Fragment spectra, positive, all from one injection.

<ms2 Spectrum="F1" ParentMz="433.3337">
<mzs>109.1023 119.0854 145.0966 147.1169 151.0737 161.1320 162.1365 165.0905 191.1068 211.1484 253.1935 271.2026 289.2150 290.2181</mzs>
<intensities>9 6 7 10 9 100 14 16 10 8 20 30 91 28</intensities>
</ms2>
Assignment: Likely Chlorogenin, CC1CCC2(OC1)OC1CC3C4CC(O)C5CC(O)CCC5(C)C4CCC3(C)C1C2C or a close isomer (C27H44O4, [M+H]+). Likely class: Prenol lipids. Confidence 0.84. Observed at 550 s.
Structure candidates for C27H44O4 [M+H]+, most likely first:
  Gitogenin, CC1CCC2(OC1)OC1CC3C4CCC5CC(O)C(O)CC5(C)C4CCC3(C)C1C2C 0.30
  5beta-spirostan-1beta,3alpha-diol, CC1CCC2(OC1)OC1CC3C4CCC5CC(O)CC(O)C5(C)C4CCC3(C)C1C2C 0.09
  Digalogenin, CC1CCC2(OC1)OC1C(O)C3C4CCC5CC(O)CCC5(C)C4CCC3(C)C1C2C 0.08
  CC1CCC2(OC1)OC1CC3C4CCC5C(O)C(O)CCC5(C)C4CCC3(C)C1C2C 0.07
  Chlorogenin, CC1CCC2(OC1)OC1CC3C4CC(O)C5CC(O)CCC5(C)C4CCC3(C)C1C2C 0.06
  none of these 0.40

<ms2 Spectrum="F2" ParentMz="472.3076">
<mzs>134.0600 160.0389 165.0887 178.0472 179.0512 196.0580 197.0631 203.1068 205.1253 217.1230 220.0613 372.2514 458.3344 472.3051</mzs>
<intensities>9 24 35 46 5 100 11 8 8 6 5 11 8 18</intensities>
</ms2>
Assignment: Best ion formula, uncertain: C28H42NO5+. A better scan would help confirm this. Much of the strong signal is not assigned to this ion. Observed at 551 s.

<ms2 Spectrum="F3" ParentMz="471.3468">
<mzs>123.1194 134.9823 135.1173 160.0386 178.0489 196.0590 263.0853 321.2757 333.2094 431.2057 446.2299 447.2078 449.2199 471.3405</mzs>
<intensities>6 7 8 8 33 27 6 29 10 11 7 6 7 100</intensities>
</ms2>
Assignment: Low-mass fragments fit 135.1173 C10H15+. Formula: undetermined. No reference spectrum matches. Observed at 555 s.

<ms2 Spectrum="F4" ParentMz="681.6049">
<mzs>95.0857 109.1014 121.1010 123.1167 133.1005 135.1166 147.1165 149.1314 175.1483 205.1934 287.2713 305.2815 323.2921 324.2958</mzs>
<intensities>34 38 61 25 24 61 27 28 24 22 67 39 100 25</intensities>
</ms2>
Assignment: Ion formula C42H81O6+; adduct and structure open. Confidence 0.98. Observed at 559 s.

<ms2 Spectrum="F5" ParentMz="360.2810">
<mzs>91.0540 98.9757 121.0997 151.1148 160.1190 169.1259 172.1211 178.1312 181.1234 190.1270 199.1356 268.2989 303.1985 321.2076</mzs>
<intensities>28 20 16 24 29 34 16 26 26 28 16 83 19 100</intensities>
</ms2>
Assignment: Low-mass fragments fit 91.0540 C7H7+. Commonly read as 91.0540 (benzyl or tropylium), though other structures fit. Formula: undetermined. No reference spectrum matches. Observed at 560 s.

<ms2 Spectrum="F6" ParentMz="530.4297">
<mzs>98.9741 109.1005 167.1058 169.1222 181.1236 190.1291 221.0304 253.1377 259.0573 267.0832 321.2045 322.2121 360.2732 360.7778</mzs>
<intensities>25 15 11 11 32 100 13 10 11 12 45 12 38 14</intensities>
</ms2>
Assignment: Low-mass fragments fit 109.1005 C8H13+. Formula: undetermined. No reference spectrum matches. Observed at 561 s.

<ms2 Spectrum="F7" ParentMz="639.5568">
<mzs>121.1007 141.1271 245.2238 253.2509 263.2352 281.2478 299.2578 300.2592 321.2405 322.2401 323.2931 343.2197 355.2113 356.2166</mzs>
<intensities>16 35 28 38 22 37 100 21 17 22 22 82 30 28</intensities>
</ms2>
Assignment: Low-mass fragments fit 121.1007 C9H13+. Formula: undetermined. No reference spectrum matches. Observed at 563 s.

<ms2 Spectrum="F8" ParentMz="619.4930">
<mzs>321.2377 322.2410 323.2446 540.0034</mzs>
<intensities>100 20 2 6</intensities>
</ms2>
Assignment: Best ion formula, uncertain: C36H68NaO6+. A better scan would help confirm this. Observed at 564 s.

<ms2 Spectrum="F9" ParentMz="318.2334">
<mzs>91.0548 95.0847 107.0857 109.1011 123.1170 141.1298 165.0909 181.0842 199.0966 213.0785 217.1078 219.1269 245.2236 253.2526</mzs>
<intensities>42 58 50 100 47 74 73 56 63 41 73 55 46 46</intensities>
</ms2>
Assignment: Low-mass fragments fit 109.1011 C8H13+, 107.0857 C8H11+, 95.0847 C7H11+. Formula: undetermined. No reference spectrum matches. Observed at 565 s.

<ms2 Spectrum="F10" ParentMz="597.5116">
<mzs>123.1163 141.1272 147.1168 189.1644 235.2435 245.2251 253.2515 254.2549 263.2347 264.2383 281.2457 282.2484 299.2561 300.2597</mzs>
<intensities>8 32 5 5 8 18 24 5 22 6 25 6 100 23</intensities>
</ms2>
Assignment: Ion formula C36H69O6+; adduct and structure open. A better scan would help confirm this. Observed at 566 s.

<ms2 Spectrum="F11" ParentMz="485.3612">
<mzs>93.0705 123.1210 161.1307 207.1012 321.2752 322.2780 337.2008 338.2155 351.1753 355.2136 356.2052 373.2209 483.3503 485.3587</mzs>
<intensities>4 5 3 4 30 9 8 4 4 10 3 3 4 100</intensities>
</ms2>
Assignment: Best ion formula, uncertain: C29H50NaO4+. This ion alone may not settle the call. Observed at 568 s.

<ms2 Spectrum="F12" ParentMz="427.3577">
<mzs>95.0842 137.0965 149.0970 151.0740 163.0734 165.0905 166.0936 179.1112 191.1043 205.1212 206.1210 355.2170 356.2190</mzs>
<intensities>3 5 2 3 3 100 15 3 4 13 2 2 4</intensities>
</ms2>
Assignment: C29H47O2+; most likely C29H46O2 as [M+H]+. No structure assigned. Likely class: Prenol lipids. A better scan would help confirm this. Confidence 0.70. Observed at 568 s.
Structure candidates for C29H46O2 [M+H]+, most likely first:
  CC(C)=CCCC(C)=CCCC(C)CCCC1(C)CCc2c(C)c(O)c(C)c(C)c2O1 0.30
  CC(C)=CCCC(C)=CCCC(C)=CCCC(C)CCc1c(C)c(O)c(C)c(C)c1O 0.05
  none of these 0.65

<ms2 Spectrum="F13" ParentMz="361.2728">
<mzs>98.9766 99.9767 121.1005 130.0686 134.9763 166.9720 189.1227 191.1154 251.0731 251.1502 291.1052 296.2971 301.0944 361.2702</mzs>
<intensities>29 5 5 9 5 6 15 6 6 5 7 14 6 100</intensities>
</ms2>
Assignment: Ion formula C21H38NaO3+; adduct and structure open. This ion alone may not settle the call. Observed at 580 s.

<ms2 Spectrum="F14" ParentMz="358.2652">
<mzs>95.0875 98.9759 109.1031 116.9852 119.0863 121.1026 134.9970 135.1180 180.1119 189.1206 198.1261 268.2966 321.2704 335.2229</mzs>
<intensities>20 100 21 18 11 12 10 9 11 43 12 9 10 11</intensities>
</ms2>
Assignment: Low-mass fragments fit 119.0863 C9H11+. Formula: undetermined. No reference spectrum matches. Observed at 580 s.

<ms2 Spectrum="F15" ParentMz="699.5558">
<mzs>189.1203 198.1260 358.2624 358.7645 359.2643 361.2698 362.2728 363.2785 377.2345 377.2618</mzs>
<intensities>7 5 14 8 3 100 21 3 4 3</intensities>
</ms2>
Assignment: Best ion formula, uncertain: C42H76NaO6+. Confidence 0.58. Observed at 582 s.

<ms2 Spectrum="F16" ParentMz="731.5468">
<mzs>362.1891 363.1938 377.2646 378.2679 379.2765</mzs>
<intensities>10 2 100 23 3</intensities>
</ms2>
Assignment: Ion formula C42H76NaO8+; adduct and structure open. A better scan would help confirm this. Confidence 0.92. Observed at 583 s.

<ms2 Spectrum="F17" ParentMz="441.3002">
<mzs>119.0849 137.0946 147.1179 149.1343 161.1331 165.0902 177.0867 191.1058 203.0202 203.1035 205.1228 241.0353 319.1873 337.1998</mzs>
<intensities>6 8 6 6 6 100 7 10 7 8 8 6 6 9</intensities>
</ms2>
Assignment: Low-mass fragments fit 161.1331 C12H17+, 147.1179 C11H15+, 119.0849 C9H11+. Formula: undetermined. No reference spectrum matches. Observed at 584 s.

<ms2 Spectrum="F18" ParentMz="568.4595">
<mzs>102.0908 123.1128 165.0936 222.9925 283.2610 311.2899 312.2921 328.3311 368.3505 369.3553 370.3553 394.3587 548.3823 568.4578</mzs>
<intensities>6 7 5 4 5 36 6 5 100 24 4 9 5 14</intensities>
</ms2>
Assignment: C33H62NO6+; most likely C33H61NO6 as [M+H]+. No structure assigned. A better scan would help confirm this. Confidence 0.82. Observed at 585 s.
Structure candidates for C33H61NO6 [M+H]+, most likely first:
  CCCCCCCCCCCCCCCCCC(=O)OCCN1C(C)(C)CC(OC(=O)CCC(=O)O)CC1(C)C (in silico) 0.18
  none of these 0.82

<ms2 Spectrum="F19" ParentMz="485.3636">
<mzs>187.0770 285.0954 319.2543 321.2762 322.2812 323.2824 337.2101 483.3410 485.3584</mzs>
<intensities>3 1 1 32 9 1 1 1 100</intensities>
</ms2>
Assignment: Best ion formula, uncertain: C29H50NaO4+. This ion alone may not settle the call. Confidence 0.73. Observed at 593 s.

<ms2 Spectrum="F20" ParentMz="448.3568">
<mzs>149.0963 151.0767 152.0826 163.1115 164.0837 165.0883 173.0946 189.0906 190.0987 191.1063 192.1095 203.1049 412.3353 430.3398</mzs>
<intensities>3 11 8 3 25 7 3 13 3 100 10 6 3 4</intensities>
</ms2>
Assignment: Ranked ion formulas (unconfirmed): C24H51NO4P+ (69% of fragment height). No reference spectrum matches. Observed at 598 s.

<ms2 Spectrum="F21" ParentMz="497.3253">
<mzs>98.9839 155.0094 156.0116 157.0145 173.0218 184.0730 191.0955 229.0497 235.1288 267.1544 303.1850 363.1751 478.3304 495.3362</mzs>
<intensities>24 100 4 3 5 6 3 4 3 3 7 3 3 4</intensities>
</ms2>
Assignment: Best ion formula, uncertain: C24H50O8P+. A better scan would help confirm this. Observed at 599 s.

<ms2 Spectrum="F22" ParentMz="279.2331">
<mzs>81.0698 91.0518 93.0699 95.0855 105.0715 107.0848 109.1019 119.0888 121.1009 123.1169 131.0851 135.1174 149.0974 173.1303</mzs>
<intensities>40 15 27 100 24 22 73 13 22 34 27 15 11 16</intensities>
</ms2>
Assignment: Likely the lipid FA 18:3 (C18H30O2, [M+H]+). Confidence 0.79. Observed at 601 s.

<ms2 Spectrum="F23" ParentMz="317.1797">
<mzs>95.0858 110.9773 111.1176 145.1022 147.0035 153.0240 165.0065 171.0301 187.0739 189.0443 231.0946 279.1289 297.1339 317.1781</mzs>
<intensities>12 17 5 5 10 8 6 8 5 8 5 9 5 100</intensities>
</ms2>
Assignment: Low-mass fragments fit 145.1022 C11H13+, 111.1176 C8H15+, 95.0858 C7H11+. Formula: undetermined. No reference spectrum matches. Observed at 601 s.

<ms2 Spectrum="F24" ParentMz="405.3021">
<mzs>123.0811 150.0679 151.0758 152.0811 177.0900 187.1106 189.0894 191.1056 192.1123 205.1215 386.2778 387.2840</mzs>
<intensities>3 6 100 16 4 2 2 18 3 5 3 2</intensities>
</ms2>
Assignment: [M+H]+ of C25H40O4; a weak lead is 11'-Carboxy-gamma-chromanol, Cc1c(O)cc2c(c1C)OC(C)(CCCC(C)CCCC(C)CCC(=O)O)CC2 or something close to it. A better scan would help confirm this. Confidence 0.61. Observed at 603 s.
Structure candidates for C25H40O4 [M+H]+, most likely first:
  11'-Carboxy-gamma-chromanol, Cc1c(O)cc2c(c1C)OC(C)(CCCC(C)CCCC(C)CCC(=O)O)CC2 0.61
  none of these 0.39

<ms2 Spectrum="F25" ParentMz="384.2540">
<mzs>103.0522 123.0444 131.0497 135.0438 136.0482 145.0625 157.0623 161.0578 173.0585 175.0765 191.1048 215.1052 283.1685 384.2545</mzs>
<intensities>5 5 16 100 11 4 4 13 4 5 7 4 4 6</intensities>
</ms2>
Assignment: Best ion formula, uncertain: C24H34NO3+. Likely class: Benzodioxoles. A better scan would help confirm this. Confidence 0.89. Observed at 603 s.

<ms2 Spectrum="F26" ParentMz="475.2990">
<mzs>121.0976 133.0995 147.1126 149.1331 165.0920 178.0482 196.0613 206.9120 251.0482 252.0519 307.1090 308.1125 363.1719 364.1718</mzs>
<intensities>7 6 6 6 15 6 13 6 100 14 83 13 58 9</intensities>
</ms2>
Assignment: Tentatively bis(2,4-ditert-butylphenyl) hydrogen phosphate, CC(C)(C)c1ccc(OP(=O)(O)Oc2ccc(C(C)(C)C)cc2C(C)(C)C)c(C(C)(C)C)c1 (C28H43O4P, [M+H]+). Likely class: Organic phosphoric acids and derivatives. A better scan would help confirm this. Confidence 0.65. Observed at 612 s.
Structure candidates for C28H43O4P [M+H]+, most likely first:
  bis(2,4-ditert-butylphenyl) hydrogen phosphate, CC(C)(C)c1ccc(OP(=O)(O)Oc2ccc(C(C)(C)C)cc2C(C)(C)C)c(C(C)(C)C)c1 0.65
  none of these 0.35

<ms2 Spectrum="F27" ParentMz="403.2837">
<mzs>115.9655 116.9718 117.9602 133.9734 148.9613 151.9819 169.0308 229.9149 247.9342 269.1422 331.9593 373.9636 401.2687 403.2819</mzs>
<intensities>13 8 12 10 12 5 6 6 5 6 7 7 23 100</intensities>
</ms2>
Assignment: Ion formula C23H40NaO4+; adduct and structure open. This ion alone may not settle the call. Observed at 620 s.

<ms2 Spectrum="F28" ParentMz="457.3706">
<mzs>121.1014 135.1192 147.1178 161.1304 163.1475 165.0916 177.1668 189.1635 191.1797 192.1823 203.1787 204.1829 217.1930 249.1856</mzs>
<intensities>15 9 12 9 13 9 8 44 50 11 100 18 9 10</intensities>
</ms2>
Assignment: [M+H]+ of C30H48O3; a weak lead is Oleanolic acid, CC1(C)CCC2(C(=O)O)CCC3(C)C(=CCC4C5(C)CCC(O)C(C)(C)C5CCC43C)C2C1 or something close to it. Likely class: Prenol lipids. Confidence 0.67. Observed at 625 s.
Structure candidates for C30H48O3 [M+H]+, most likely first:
  Oleanolic acid, CC1(C)CCC2(C(=O)O)CCC3(C)C(=CCC4C5(C)CCC(O)C(C)(C)C5CCC43C)C2C1 0.10
  Ursolic acid, CC1CCC2(C(=O)O)CCC3(C)C(=CCC4C5(C)CCC(O)C(C)(C)C5CCC43C)C2C1C 0.10
  Katonic acid, CC1(C(=O)O)CCC2(C)CCC3(C)C(=CCC4C5(C)CCC(O)C(C)(C)C5CCC43C)C2C1 0.07
  Ursolic acid (Malol), CC1CC(C(=O)O)C2CCC3(C)C(=CCC4C5(C)CCC(O)C(C)(C)C5CCC43C)C2C1C 0.05
  Oleanolic Acid (Caryophyllin), CC1(C)CC(C(=O)O)C2CCC3(C)C(=CCC4C5(C)CCC(O)C(C)(C)C5CCC43C)C2C1 0.05
  none of these 0.63

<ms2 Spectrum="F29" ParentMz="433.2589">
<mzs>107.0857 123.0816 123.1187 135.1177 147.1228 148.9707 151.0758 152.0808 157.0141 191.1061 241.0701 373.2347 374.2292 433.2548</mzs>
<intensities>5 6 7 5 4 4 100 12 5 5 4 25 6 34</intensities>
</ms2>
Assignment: Neutral losses: C2H4O2 to 373.2347. Best ion formula, uncertain: C25H37O6+. A better scan would help confirm this. Confidence 0.74. Observed at 628 s.

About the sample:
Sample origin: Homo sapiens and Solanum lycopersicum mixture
Acquired on: maXis
Material: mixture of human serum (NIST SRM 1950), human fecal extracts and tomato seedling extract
Serum percent: 20
Extract: 70/30 methanol/water, SPE Oasis HLB
Dataset: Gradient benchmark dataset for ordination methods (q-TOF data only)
